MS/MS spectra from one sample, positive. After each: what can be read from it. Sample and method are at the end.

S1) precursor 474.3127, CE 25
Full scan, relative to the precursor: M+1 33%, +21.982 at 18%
• 306.1248 126 C16H21NO3P+
• 362.1870 999 C20H29NO3P+
• 418.2497 468 C24H37NO3P+ loss of C4H8
• 474.3124 98 C28H45NO3P+ precursor
Assignment: Best ion formula, uncertain: C28H45NO3P+. Class: Benzene and substituted derivatives. (p = 0.72). RT = 3.5 min.
Candidates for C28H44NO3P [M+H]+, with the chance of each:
- CC(C)(C)c1ccc(OP(N)(=O)Oc2ccc(C(C)(C)C)cc2C(C)(C)C)c(C(C)(C)C)c1 (in silico) (18%)
- not listed (82%)

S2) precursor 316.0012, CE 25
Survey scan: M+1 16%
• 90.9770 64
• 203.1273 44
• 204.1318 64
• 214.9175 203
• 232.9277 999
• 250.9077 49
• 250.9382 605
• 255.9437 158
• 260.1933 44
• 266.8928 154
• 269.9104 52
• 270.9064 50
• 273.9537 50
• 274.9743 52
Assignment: Likely inorganic or metal-containing ion. (p = 0.80). RT = 3.6 min

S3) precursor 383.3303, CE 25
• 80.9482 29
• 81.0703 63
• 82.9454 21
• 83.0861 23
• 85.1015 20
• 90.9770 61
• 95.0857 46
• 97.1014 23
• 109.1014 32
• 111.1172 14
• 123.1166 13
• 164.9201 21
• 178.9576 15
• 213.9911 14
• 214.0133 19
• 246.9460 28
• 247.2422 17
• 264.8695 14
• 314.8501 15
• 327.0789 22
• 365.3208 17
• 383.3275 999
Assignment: Fragments with one fitting formula: 123.1166 C9H15+, 111.1172 C8H15+, 109.1014 C8H13+, 97.1014 C7H13+, 95.0857 C7H11+, 85.1015 C6H13+, 81.0703 C6H9+. No formula scored well. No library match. The spectrum may be mixed. RT = 3.5 min

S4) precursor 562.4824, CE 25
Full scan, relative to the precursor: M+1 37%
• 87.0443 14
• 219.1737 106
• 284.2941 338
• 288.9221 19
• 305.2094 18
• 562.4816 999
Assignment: Candidate ion formulas, none certain: C35H64NO4+ (score 0.83, explains 61%). Assuming C35H64NO4+: peaks explained: 284.2941 C18H38NO+, 219.1737 C15H23O+, 87.0443 C4H7O2+. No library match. RT = 3.5 min

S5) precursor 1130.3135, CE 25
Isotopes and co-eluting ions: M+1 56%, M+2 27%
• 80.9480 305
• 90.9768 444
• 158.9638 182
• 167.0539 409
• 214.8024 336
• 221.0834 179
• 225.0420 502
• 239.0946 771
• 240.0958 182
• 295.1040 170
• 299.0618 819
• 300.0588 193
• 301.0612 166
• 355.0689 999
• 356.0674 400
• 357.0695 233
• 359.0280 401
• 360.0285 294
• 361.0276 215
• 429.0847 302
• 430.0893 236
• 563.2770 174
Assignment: Likely siloxane background ion. (p = 0.95). RT = 3.7 min

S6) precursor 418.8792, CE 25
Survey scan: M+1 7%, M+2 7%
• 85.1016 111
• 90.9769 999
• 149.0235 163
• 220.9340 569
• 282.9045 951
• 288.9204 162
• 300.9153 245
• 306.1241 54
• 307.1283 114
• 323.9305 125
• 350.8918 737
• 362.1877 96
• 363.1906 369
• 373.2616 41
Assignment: Likely inorganic or metal-containing ion. (p = 0.80). RT = 3.5 min

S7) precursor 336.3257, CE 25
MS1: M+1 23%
• 80.9481 317
• 81.0704 189 C6H9+
• 83.0858 189 C6H11+
• 90.9770 430
• 95.0858 289 C7H11+
• 97.1011 157 C7H13+
• 109.1012 260 C8H13+
• 121.1010 112 C9H13+
• 123.1164 132 C9H15+
• 128.1068 116 C7H14NO+
• 133.1009 118 C10H13+
• 135.1163 132 C10H15+
• 149.1317 130 C11H17+
• 161.1322 140 C12H17+
• 164.9193 224
• 165.1633 108 C12H21+
• 179.1788 115 C13H23+
• 214.1028 127
• 245.2258 447
• 263.2365 624 C18H31O+ loss of C4H11N
• 280.2636 446 C18H34NO+ loss of C4H8
• 336.3268 999 C22H42NO+ precursor
Assignment: Ion C22H42NO+, likely [M+H]+ of C22H41NO; structure open. (p = 0.72). RT = 3.7 min

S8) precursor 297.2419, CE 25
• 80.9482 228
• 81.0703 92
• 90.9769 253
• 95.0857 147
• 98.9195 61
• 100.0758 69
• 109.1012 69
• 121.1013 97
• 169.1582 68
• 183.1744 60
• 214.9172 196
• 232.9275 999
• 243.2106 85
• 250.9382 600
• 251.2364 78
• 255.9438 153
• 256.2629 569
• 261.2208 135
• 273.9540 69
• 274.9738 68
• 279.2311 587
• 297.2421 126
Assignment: Best ion formula, uncertain: C18H33O3+. Another ion of the same compound would help confirm this. Much of the strong signal is not assigned to this ion. The spectrum may be mixed. RT = 3.5 min

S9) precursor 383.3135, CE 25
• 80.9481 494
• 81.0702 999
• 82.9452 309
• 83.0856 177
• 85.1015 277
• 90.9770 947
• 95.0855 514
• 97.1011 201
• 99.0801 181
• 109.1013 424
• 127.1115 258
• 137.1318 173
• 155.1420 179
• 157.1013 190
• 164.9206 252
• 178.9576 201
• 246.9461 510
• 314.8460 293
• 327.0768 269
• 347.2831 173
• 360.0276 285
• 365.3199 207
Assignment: Fragments with one fitting formula: 157.1013 C12H13+, 127.1115 C8H15O+, 109.1013 C8H13+, 99.0801 C6H11O+, 97.1011 C7H13+, 95.0855 C7H11+, 85.1015 C6H13+, 83.0856 C6H11+, 81.0702 C6H9+. No formula scored well. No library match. The spectrum may be mixed. RT = 3.6 min

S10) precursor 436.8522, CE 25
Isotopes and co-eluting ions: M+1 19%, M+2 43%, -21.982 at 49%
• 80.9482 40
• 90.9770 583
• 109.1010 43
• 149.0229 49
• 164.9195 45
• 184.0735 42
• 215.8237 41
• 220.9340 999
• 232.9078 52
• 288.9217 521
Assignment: Likely inorganic or metal-containing ion. (p = 0.80). RT = 3.7 min

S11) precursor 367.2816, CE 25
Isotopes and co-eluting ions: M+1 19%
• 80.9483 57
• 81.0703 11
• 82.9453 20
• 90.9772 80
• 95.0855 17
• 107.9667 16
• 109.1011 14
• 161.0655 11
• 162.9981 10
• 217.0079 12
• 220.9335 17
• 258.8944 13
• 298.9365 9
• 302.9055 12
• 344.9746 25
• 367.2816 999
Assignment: Fragments with one fitting formula: 109.1011 C8H13+, 95.0855 C7H11+, 81.0703 C6H9+. No formula scored well. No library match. RT = 3.6 min

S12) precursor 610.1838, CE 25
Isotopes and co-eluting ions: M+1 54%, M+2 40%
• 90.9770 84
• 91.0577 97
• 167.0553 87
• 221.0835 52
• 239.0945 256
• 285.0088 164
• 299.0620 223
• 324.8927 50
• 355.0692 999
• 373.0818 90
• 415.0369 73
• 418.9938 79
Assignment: Likely siloxane background ion. (p = 0.95). RT = 3.5 min

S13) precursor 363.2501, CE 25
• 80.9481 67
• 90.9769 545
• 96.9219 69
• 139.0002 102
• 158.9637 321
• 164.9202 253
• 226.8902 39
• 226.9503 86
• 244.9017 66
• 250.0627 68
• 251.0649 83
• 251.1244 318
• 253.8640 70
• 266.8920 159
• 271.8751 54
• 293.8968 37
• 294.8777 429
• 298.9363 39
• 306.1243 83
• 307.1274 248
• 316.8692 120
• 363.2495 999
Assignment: Best ion formula, uncertain: C20H36NaO4+. Much of the strong signal is not assigned to this ion. The spectrum may be mixed. RT = 3.6 min

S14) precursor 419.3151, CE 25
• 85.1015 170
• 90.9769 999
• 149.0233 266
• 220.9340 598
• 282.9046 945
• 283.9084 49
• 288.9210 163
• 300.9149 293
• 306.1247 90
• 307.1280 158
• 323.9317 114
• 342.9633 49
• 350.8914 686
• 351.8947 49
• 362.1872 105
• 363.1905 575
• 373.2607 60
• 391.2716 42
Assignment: Composition C26H43O4+; not identified further. Much of the strong signal is not assigned to this ion. The spectrum may be mixed. RT = 3.6 min

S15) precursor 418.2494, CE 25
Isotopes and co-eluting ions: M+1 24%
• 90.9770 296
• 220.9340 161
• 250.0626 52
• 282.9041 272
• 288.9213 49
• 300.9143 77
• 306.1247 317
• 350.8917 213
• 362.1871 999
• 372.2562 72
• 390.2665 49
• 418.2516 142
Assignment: Precursor loses C4H8 to 362.1871. Candidate ion formulas, none certain: C24H37NO3P+ (score 0.19, explains 35%). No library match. RT = 3.6 min

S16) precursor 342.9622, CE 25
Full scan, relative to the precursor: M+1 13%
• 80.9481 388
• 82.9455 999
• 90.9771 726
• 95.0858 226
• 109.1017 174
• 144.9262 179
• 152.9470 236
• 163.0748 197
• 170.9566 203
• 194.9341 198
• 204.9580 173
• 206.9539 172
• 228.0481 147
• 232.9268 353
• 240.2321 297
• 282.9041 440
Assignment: Likely inorganic or metal-containing ion. (p = 0.80). RT = 3.5 min

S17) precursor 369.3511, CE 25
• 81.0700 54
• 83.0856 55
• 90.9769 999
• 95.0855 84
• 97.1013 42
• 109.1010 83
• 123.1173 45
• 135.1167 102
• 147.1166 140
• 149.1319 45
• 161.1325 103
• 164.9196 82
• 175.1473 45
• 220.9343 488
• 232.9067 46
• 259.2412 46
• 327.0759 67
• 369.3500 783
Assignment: Best ion formula, uncertain: C27H45+. Much of the strong signal is not assigned to this ion. The spectrum may be mixed. RT = 3.7 min

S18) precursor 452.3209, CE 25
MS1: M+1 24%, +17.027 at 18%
• 80.9481 206
• 82.9451 160
• 89.0601 664 C4H9O2+
• 90.9770 693
• 133.0858 184 C6H13O3+
• 145.1220 795 C8H17O2+
• 149.0233 374 C8H5O3+
• 155.0701 587 C8H11O3+
• 157.0856 110 C8H13O3+
• 163.1325 999 C8H19O3+
• 167.0335 95 C8H7O4+
• 173.0803 103 C8H13O4+
• 213.9756 231
• 217.1068 368 C10H17O5+
• 239.1477 239
• 255.1584 247
• 273.1691 153
• 301.8481 97
• 316.8698 358
• 317.1953 502
• 402.8090 87
• 411.2477 206
Assignment: [M+NH4]+ of C22H42O8; probably Bis[2-(2-butoxyethoxy)ethyl] hexandioate, CCCCOCCOCCOC(=O)CCCCC(=O)OCCOCCOCCCC or a near isomer. (p = 0.86). RT = 3.7 min.
Candidates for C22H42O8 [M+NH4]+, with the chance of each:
- Bis[2-(2-butoxyethoxy)ethyl] hexandioate, CCCCOCCOCCOC(=O)CCCCC(=O)OCCOCCOCCCC (33%)
- bis[2-(2-butoxyethoxy)ethyl] 2-propylpropanedioate, CCCCOCCOCCOC(=O)C(CCC)C(=O)OCCOCCOCCCC (4%)
- bis[2-[2-(2-methylpropoxy)ethoxy]ethyl] hexanedioate, CC(C)COCCOCCOC(=O)CCCCC(=O)OCCOCCOCC(C)C (4%)
- bis[2-(2-butoxyethoxy)ethyl] 3-methylpentanedioate, CCCCOCCOCCOC(=O)CC(C)CC(=O)OCCOCCOCCCC (3%)
- not listed (56%)

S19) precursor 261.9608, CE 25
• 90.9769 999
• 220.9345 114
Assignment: Likely inorganic or metal-containing ion. (p = 0.80) The spectrum may be mixed. RT = 3.5 min

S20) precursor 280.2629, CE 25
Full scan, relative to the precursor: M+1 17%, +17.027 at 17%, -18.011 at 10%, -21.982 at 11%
• 80.9483 72
• 81.0703 99 C6H9+
• 82.9453 341
• 83.0859 64 C6H11+
• 90.9769 201
• 95.0858 117 C7H11+
• 97.1012 57 C7H13+
• 107.0855 40 C8H11+
• 109.1013 99 C8H13+
• 121.1010 49 C9H13+
• 123.1168 72 C9H15+
• 133.1007 44 C10H13+
• 135.1167 49 C10H15+
• 149.0225 64
• 150.0261 72
• 165.1631 48 C12H21+
• 216.9509 109
• 234.9606 111
• 245.2259 240 C18H29+ loss of H2O + NH3
• 262.2244 63
• 263.2368 265 C18H31O+ loss of NH3
• 280.2632 999 C18H34NO+ precursor
Assignment: Composition C18H34NO+; not identified further. A better scan would help confirm this. (p = 0.96). RT = 3.7 min

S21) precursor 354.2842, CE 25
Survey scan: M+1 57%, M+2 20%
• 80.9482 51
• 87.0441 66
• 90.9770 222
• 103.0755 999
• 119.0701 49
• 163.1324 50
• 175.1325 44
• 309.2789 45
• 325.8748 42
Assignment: Fragments with one fitting formula: 103.0755 C5H11O2+, 87.0441 C4H7O2+. No formula scored well. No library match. RT = 3.5 min

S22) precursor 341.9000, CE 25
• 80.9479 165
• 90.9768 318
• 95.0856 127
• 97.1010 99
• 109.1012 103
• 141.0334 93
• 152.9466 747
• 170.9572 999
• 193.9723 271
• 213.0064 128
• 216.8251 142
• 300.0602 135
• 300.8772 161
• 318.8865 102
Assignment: Likely inorganic or metal-containing ion. (p = 0.65). RT = 3.5 min

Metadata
Organism: Homo sapiens
Instrument: ABI Sciex 6600 TripleTOF
Strain: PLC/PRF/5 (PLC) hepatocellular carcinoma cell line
Material: Cultured cells
Genotype: wild type
Sample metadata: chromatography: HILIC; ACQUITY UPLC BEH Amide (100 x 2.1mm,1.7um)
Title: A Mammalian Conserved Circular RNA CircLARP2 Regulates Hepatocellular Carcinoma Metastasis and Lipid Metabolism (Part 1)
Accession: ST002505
